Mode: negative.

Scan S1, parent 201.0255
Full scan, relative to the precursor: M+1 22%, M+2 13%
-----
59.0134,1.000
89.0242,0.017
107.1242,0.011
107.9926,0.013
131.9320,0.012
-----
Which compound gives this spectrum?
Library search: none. No confident formula. RT 653 s. CE 35.

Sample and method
Organism: Homo sapiens
Acquired on: Thermo Orbitrap Fusion Lumos Tribrid
Run details: method: HILIC negative; material: bone marrow serum; clinical group: leukemia, long-term responder to CD19 CAR T therapy; treatment: CD19 CAR T cell therapy; time: day 28 after CAR T infusion; sample source: Bone marrow serum
Project: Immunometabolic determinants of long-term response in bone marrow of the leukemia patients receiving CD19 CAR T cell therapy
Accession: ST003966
